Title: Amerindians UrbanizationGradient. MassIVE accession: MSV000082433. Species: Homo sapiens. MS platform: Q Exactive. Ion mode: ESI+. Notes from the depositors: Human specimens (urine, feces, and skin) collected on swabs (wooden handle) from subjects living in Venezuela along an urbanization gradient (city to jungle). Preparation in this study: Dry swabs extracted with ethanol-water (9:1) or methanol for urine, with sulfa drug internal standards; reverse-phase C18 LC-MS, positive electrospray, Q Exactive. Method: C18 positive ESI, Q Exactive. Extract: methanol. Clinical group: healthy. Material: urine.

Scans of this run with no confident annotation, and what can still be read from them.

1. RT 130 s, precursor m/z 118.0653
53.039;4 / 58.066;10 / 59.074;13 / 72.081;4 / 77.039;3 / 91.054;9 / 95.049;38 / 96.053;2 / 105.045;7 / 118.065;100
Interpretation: Ion formula C8H8N+; adduct and structure open.

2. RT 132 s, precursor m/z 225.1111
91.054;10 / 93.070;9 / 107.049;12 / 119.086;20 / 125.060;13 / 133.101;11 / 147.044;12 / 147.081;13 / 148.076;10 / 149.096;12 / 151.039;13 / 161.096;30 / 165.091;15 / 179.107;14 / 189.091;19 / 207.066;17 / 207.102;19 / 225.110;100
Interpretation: Mass differences fit H2O to 207.102, CH2O2 to 179.107. Candidate ion formulas, none certain: C12H17O4+ 0.85. The first would be C12H16O4 as [M+H]+. Assuming C12H17O4+: assigned ions: 207.102 C12H15O3+, 189.091 C12H13O2+, 179.107 C11H15O2+, 165.091 C10H13O2+, 161.096 C11H13O+, 151.039 C8H7O3+, 149.096 C10H13O+, 147.081 C10H11O+, 147.044 C9H7O2+, 133.101 C10H13+, 125.060 C7H9O2+, 119.086 C9H11+, 107.049 C7H7O+, 93.070 C7H9+, 91.054 C7H7+.

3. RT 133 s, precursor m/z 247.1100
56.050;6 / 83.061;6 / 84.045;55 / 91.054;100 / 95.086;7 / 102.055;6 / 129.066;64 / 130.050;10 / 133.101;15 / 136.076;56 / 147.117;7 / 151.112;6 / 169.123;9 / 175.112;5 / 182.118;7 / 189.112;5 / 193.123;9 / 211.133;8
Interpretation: Ion C13H15N2O3+, likely [M+H]+ of C13H14N2O3; structure open. (p = 0.83).
Fragment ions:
56.050 C3H6N+
83.061 C4H7N2+
84.045 C4H6NO+
91.054 C7H7+
95.086 C7H11+
102.055 C4H8NO2+
129.066 C5H9N2O2+
130.050 C5H8NO3+
133.101 C10H13+
136.076 C8H10NO+
147.117 C11H15+ (loss of C2N2O3)
151.112 C10H15O+ (loss of C3N2O2)
175.112 C12H15O+ (loss of CN2O2)

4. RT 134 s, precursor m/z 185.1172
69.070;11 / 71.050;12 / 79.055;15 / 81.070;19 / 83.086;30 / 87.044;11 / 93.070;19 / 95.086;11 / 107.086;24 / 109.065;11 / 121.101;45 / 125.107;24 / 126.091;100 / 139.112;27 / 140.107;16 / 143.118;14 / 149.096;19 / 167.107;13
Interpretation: Ion C10H17O3+, likely [M+H]+ of C10H16O3; structure open. (p = 0.76).
Fragment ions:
69.070 C5H9+
71.050 C4H7O+
79.055 C6H7+
81.070 C6H9+
83.086 C6H11+
87.044 C4H7O2+ (loss of C6H10O)
93.070 C7H9+ (loss of C3H8O3)
95.086 C7H11+ (loss of C3H6O3)
107.086 C8H11+ (loss of C2H6O3)
109.065 C7H9O+ (loss of C3H8O2)
121.101 C9H13+ (loss of CH2O2 + H2O)
139.112 C9H15O+ (loss of CH2O2)
149.096 C10H13O+ (loss of 2 H2O)
167.107 C10H15O2+ (loss of H2O)

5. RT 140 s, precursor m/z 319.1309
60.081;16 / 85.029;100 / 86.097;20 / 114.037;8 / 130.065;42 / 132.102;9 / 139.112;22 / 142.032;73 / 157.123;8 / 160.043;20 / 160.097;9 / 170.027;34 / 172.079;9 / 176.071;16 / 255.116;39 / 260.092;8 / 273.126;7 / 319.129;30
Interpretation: By mass alone: 130.065 C9H8N+, 86.097 C5H12N+, 85.029 C4H5O2+, 60.081 C3H10N+. Commonly read as 130.065 (indole methylene), 86.097 (leucine or isoleucine immonium), 85.029 (the acylcarnitine marker), though other structures fit. Candidate ion formulas, none certain: C13H23N2O5S+ 0.23.

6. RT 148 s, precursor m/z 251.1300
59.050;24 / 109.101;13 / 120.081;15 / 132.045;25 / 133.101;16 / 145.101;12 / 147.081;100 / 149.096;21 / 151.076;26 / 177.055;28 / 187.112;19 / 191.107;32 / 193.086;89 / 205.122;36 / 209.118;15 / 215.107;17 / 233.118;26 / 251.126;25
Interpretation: By mass alone: 145.101 C11H13+, 133.101 C10H13+, 120.081 C8H10N+, 109.101 C8H13+, 59.050 C3H7O+.

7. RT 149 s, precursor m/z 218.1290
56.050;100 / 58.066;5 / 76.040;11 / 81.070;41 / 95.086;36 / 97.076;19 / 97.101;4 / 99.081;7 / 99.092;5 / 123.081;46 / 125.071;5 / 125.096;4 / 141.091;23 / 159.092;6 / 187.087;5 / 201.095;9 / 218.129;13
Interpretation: Likely Noramidopyrine, CNc1c(C)n(C)n(-c2ccccc2)c1=O (C12H15N3O, [M+H]+). Likely class: Azoles. This scan alone may not settle the call. (p = 0.71).
Fragment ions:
56.050 C3H6N+
58.066 C3H8N+
81.070 C6H9+
95.086 C7H11+
97.076 C5H9N2+
97.101 C7H13+
99.081 C6H11O+
99.092 C5H11N2+
123.081 C8H11O+ (loss of C4H5N3)
125.071 C6H9N2O+ (loss of C6H7N)
125.096 C8H13O+ (loss of C4H3N3)
159.092 C10H11N2+ (loss of C2H5NO)
187.087 C11H11N2O+ (loss of CH5N)
218.129 C12H16N3O+ precursor
Structure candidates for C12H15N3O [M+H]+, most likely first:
Noramidopyrine, CNc1c(C)n(C)n(-c2ccccc2)c1=O: 71%
not listed: 29%

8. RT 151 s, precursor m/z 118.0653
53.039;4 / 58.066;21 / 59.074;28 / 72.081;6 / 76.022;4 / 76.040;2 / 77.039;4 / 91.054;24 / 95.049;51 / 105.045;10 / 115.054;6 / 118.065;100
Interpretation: Ion formula C8H8N+; adduct and structure open. Possibly formed in the source.

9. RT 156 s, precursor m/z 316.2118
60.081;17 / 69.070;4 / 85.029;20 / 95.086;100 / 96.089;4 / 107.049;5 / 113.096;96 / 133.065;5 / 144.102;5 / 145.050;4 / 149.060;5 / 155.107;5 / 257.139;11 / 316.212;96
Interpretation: Ion C16H30NO5+, likely [M+H]+ of C16H29NO5; structure open. (p = 0.89).
Fragment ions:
60.081 C3H10N+
69.070 C5H9+
85.029 C4H5O2+
95.086 C7H11+
107.049 C7H7O+
113.096 C7H13O+
133.065 C9H9O+
144.102 C7H14NO2+
145.050 C6H9O4+
149.060 C9H9O2+
155.107 C9H15O2+
257.139 C13H21O5+ (loss of C3H9N)
316.212 C16H30NO5+ precursor

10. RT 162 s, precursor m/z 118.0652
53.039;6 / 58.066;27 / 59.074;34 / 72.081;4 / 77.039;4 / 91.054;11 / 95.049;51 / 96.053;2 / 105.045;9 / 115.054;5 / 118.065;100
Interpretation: Ion formula C8H8N+; adduct and structure open.

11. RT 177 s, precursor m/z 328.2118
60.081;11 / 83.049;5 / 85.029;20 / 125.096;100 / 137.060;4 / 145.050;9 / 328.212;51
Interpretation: Best ion formula, uncertain: C17H30NO5+. (p = 0.66).
Fragment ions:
60.081 C3H10N+
83.049 C5H7O+
85.029 C4H5O2+
125.096 C8H13O+
137.060 C8H9O2+
145.050 C6H9O4+
328.212 C17H30NO5+ precursor

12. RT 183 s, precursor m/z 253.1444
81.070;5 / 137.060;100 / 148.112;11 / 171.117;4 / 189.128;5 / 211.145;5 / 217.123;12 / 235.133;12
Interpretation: Ion C14H21O4+, likely [M+H]+ of C14H20O4; structure open. (p = 0.86).
Fragment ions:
81.070 C6H9+
137.060 C8H9O2+
171.117 C13H15+ (loss of CH6O4)
189.128 C13H17O+ (loss of CH2O2 + H2O)
217.123 C14H17O2+ (loss of 2 H2O)
235.133 C14H19O3+ (loss of H2O)

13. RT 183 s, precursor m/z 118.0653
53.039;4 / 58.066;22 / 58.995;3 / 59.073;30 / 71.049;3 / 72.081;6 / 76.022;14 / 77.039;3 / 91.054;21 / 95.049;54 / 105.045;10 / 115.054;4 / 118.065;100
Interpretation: Ion formula C8H8N+; adduct and structure open.

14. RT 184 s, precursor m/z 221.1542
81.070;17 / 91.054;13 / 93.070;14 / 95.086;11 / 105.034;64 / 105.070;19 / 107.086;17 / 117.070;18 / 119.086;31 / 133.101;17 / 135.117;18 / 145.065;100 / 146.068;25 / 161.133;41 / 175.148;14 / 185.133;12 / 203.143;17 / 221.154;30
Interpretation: Ion formula C14H21O2+; adduct and structure open. (p = 1.00).
Fragment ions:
81.070 C6H9+
91.054 C7H7+
93.070 C7H9+
95.086 C7H11+
105.034 C7H5O+
105.070 C8H9+
107.086 C8H11+
117.070 C9H9+
119.086 C9H11+
133.101 C10H13+ (loss of C4H8O2)
135.117 C10H15+ (loss of C4H6O2)
161.133 C12H17+ (loss of C2H4O2)
175.148 C13H19+ (loss of CH2O2)
185.133 C14H17+ (loss of 2 H2O)
203.143 C14H19O+ (loss of H2O)
221.154 C14H21O2+ precursor

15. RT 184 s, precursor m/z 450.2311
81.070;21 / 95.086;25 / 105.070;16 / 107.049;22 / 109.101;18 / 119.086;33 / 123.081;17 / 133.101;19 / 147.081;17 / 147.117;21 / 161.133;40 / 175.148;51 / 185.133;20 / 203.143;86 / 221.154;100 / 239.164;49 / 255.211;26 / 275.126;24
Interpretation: By mass alone: 161.133 C12H17+, 147.117 C11H15+, 133.101 C10H13+, 119.086 C9H11+, 109.101 C8H13+, 105.070 C8H9+, 95.086 C7H11+, 81.070 C6H9+. Candidate ion formulas, none certain: C24H36NO5S+ 0.42; C20H36NO10+ 0.10.
